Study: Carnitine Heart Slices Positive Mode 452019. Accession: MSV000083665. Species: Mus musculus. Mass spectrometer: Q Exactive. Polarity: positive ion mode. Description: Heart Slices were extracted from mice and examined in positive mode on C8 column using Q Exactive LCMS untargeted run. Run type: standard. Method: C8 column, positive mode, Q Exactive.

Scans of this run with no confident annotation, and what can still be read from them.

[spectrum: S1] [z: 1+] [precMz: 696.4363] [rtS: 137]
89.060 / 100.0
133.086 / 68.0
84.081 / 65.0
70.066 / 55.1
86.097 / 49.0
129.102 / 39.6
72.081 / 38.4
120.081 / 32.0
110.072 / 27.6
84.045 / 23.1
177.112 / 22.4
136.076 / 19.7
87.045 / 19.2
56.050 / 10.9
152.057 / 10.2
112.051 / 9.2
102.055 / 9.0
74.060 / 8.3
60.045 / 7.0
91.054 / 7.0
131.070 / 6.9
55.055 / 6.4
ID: Best ion formula, uncertain: C30H66NO16+. Estimated probability 0.67.
Assigned peaks: 55.055 C4H7+ | 87.045 C4H7O2+ | 89.060 C4H9O2+ | 91.054 C7H7+ | 131.070 C6H11O3+ | 133.086 C6H13O3+ | 177.112 C8H17O4+

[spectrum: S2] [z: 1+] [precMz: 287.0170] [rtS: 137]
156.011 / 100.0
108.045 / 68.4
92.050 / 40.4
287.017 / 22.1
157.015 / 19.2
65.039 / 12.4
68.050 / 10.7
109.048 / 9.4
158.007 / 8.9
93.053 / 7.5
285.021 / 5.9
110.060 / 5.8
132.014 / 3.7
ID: Small ions: 110.060 C6H8NO+, 108.045 C6H6NO+.

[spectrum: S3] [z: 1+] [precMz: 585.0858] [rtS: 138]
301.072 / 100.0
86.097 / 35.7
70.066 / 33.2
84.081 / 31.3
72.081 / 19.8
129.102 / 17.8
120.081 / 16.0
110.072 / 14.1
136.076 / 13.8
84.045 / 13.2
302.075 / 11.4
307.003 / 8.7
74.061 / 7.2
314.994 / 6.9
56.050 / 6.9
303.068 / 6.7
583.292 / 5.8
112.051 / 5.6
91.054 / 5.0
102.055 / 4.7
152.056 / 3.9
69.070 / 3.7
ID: Small ions: 136.076 C8H10NO+, 129.102 C6H13N2O+, 120.081 C8H10N+, 112.051 C4H6N3O+, 110.072 C5H8N3+, 86.097 C5H12N+, 84.081 C5H10N+, 84.045 C4H6NO+.

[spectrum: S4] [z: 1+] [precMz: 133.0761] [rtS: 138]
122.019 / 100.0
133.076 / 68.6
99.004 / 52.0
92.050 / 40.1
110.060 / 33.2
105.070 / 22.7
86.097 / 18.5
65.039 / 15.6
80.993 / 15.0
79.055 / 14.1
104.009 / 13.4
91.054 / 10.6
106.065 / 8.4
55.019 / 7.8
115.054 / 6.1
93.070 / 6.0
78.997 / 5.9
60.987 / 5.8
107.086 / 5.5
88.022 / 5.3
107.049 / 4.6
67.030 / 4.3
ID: Best ion formula, uncertain: C8H9N2+. The call may need more than this one scan. Much of the strong signal is not assigned to this ion.

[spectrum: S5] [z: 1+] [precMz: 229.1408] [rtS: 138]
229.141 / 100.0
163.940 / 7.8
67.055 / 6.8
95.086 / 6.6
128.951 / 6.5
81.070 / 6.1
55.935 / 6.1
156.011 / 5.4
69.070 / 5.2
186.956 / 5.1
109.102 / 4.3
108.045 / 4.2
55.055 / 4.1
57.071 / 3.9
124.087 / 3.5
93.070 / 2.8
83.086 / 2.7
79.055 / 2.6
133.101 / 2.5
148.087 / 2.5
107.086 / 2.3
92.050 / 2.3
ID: C10H22NaO4+; most likely C10H22O4 as [M+Na]+. No structure assigned. This ion alone may not settle the call. Estimated probability 0.73.
Assigned peaks: 55.055 C4H7+ | 57.071 C4H9+ | 67.055 C5H7+ | 69.070 C5H9+ | 79.055 C6H7+ | 81.070 C6H9+ | 83.086 C6H11+ | 93.070 C7H9+ | 95.086 C7H11+ | 107.086 C8H11+ | 109.102 C8H13+ | 133.101 C10H13+ | 229.141 precursor

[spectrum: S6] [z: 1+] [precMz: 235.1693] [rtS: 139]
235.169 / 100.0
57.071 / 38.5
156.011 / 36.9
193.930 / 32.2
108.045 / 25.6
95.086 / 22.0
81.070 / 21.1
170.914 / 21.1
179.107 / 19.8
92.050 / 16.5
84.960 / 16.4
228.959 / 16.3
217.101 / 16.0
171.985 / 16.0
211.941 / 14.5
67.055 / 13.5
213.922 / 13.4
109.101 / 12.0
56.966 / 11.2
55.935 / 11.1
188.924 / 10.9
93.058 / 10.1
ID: Composition C15H23O2+; not identified further. Much of the strong signal is not assigned to this ion.

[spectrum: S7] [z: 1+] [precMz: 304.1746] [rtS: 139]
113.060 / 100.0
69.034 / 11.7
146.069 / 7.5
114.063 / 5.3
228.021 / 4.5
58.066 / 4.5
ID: Likely C=C(C)C(=O)OCCOCCOCCOC(=O)C(=C)C (C14H22O6, [M+NH4]+). Likely class: Carboxylic acids and derivatives. Estimated probability 0.73.
Assigned peaks: 69.034 C4H5O+ (piece *C(=O)C(=C)C) | 113.060 C6H9O2+ (piece *CCOC(=O)C(=C)C)
Chance of each structure for C14H22O6 [M+NH4]+: 73% C=C(C)C(=O)OCCOCCOCCOC(=O)C(=C)C | 27% not listed

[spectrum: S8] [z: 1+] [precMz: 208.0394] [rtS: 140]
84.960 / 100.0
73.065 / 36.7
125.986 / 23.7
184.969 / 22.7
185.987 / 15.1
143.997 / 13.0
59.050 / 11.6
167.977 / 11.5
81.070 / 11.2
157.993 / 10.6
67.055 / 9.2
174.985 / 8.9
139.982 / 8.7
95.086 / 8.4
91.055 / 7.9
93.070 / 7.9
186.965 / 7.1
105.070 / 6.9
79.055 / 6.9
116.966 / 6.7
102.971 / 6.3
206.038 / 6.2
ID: Not annotated.

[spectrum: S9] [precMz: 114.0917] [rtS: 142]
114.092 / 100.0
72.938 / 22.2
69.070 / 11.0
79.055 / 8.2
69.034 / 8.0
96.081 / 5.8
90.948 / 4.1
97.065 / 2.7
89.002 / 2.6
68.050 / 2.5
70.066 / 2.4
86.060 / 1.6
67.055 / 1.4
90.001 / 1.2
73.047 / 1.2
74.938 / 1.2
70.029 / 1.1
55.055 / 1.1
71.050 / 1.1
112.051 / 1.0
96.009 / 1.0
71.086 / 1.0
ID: C6H12NO+; most likely C6H11NO as [M+H]+. No structure assigned. Estimated probability 0.70.
Assigned peaks: 55.055 C4H7+ | 67.055 C5H7+ | 68.050 C4H6N+ | 69.034 C4H5O+ | 69.070 C5H9+ | 70.029 C3H4NO+ | 70.066 C4H8N+ | 71.050 C4H7O+ | 71.086 C5H11+ | 79.055 C6H7+ | 86.060 C4H8NO+ | 96.081 C6H10N+ | 97.065 C6H9O+ | 114.092 precursor
Chance of each structure for C6H11NO [M+H]+: 16% Caprolactam, OC1=NCCCCC1 | 84% not listed

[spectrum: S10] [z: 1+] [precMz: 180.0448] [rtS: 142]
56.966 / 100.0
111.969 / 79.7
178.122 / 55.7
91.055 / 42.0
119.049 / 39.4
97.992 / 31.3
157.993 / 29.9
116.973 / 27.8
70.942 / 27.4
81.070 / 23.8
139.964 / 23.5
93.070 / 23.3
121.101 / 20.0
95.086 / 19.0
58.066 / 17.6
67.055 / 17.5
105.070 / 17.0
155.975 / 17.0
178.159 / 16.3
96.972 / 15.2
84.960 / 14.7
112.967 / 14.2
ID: Small ions: 105.070 C8H9+.

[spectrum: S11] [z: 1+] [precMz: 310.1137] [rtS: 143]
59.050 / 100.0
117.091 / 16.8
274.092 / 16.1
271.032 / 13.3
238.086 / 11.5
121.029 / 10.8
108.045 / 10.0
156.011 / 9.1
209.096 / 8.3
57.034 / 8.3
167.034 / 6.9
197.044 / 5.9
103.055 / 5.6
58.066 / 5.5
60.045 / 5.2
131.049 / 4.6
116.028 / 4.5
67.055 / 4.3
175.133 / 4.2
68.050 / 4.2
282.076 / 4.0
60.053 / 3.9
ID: [M+H]+ of C11H19NO9; a weak lead is N-acetylneuraminate, CC(=O)NC1C(O)CC(O)(C(=O)O)OC1C(O)C(O)CO or something close to it. Likely class: Organooxygen compounds. Estimated probability 0.70.
Assigned peaks: 57.034 C3H5O+ | 58.066 C3H8N+ | 59.050 C3H7O+ | 60.045 C2H6NO+ | 67.055 C5H7+ | 68.050 C4H6N+ | 103.055 C8H7+ | 108.045 C6H6NO+ | 117.091 C6H13O2+ | 121.029 C7H5O2+ | 131.049 C9H7O+ | 167.034 C8H7O4+ | 175.133 C9H19O3+ | 197.044 C9H9O5+ | 274.092 C11H16NO7+
Chance of each structure for C11H19NO9 [M+H]+: 36% N-acetylneuraminate, CC(=O)NC1C(O)CC(O)(C(=O)O)OC1C(O)C(O)CO | 16% Aceneuramic acid, CC(=O)NC(C(O)CC(=O)C(=O)O)C(O)C(O)C(O)CO | 7% CC(=O)NC(C(O)C(O)CO)C1OC(O)(C(=O)O)CC1O | 7% CC(=O)NC1C(O)CC2(OC1C(O)C(O)CO)OC2(O)O | 5% CC(=O)NC1C(O)CC(O)(C(=O)O)OC(C(O)CO)C1O | 29% not listed

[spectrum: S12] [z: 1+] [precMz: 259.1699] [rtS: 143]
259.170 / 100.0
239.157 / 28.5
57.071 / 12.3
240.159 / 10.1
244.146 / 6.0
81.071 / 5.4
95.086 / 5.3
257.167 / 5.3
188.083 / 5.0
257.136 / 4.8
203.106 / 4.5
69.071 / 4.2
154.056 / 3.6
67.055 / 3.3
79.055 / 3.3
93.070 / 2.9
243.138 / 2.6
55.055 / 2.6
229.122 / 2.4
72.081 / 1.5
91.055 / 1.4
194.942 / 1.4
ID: Composition C17H23O2+; not identified further.

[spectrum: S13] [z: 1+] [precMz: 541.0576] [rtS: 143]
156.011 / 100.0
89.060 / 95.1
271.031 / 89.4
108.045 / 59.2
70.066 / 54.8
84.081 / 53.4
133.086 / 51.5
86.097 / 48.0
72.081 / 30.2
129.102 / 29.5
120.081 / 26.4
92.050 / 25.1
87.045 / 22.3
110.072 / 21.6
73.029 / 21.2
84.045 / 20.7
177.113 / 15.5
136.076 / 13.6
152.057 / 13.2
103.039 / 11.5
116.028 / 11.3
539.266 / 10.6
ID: Possibly a dimer of the ion at 271.031. Small ions: 136.076 C8H10NO+, 133.086 C6H13O3+, 129.102 C6H13N2O+, 120.081 C8H10N+, 110.072 C5H8N3+, 108.045 C6H6NO+, 103.039 C4H7O3+, 92.050 C6H6N+, 89.060 C4H9O2+, 87.045 C4H7O2+, 86.097 C5H12N+, 84.081 C5H10N+, 73.029 C3H5O2+.

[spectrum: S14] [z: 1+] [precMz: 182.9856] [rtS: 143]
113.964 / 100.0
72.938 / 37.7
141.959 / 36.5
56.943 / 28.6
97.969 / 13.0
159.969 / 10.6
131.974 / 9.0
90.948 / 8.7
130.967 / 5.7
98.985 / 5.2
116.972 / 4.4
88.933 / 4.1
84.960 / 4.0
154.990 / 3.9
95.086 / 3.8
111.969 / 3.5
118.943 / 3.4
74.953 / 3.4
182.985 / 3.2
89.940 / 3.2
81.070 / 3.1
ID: Likely inorganic or metal-containing ion. Estimated probability 0.80.

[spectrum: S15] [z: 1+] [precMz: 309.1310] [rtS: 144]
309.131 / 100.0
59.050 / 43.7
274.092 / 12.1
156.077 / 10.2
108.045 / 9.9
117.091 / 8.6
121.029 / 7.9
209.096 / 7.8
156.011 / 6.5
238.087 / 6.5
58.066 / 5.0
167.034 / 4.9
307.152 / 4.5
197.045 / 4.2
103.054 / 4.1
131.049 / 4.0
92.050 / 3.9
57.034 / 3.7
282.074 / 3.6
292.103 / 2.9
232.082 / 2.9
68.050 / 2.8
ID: Small ions: 156.077 C6H10N3O2+, 131.049 C9H7O+, 117.091 C6H13O2+, 108.045 C6H6NO+, 103.054 C8H7+, 92.050 C6H6N+.

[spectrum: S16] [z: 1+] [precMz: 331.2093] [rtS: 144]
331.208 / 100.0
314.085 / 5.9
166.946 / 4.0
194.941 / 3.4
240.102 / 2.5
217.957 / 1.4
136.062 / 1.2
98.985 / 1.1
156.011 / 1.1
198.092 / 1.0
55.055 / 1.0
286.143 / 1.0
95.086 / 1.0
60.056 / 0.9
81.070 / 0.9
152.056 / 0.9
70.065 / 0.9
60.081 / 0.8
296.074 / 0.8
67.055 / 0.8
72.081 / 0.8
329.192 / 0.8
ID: Small ions: 95.086 C7H11+, 81.070 C6H9+, 72.081 C4H10N+, 70.065 C4H8N+.

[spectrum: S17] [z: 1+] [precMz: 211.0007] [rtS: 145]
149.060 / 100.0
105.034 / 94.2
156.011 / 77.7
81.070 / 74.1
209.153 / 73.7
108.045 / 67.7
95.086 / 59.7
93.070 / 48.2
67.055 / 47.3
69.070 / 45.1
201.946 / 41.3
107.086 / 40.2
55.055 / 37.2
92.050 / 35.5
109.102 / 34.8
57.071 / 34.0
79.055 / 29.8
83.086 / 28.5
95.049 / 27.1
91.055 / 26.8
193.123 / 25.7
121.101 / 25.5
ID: No annotation.

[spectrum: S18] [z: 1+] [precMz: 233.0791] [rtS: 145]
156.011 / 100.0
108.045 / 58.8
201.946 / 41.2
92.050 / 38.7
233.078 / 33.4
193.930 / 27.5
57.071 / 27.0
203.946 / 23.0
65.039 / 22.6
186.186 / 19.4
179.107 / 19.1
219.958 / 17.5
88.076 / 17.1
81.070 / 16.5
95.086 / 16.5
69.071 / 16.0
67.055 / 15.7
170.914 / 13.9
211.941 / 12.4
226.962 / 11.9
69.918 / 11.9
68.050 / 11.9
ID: Best ion formula, uncertain: C11H14NaO4+. This scan alone may not settle the call. Much of the strong signal is not assigned to this ion.

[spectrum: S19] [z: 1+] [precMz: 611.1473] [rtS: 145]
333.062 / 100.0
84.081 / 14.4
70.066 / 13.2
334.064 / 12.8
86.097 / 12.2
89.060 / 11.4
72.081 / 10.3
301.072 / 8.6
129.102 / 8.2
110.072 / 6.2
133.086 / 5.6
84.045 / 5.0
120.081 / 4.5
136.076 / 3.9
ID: Small ions: 133.086 C6H13O3+, 129.102 C6H13N2O+, 110.072 C5H8N3+, 89.060 C4H9O2+, 86.097 C5H12N+, 84.081 C5H10N+, 70.066 C4H8N+.

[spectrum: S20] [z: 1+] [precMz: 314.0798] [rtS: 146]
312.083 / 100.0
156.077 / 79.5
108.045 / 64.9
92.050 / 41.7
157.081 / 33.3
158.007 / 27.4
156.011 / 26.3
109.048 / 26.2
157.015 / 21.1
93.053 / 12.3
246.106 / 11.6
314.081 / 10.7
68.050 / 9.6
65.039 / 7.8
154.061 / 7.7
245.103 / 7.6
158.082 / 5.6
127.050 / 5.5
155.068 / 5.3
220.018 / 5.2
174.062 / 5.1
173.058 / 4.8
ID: Small ions: 156.077 C6H10N3O2+, 154.061 C6H8N3O2+, 127.050 C5H7N2O2+, 108.045 C6H6NO+, 92.050 C6H6N+.

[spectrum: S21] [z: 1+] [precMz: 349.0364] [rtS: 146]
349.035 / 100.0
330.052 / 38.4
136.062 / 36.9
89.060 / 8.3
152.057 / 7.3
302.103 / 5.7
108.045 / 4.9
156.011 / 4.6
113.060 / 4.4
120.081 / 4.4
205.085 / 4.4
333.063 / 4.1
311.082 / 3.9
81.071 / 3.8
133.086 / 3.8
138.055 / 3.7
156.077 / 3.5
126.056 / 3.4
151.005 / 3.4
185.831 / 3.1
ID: Best ion formula, uncertain: C12H14KN4O4S+. This scan alone may not settle the call.

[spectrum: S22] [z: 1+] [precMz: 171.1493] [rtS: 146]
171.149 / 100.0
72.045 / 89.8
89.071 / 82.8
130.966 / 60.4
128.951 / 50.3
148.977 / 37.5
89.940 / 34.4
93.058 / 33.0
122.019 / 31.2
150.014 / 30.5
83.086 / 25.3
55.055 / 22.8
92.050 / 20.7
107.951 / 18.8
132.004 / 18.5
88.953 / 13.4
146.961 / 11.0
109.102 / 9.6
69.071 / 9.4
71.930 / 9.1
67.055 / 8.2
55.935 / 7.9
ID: [M+H]+ of C9H18N2O; a weak lead is 3-Cyclohexyl-1,1-dimethylurea, CN(C)C(=O)NC1CCCCC1 or something close to it.
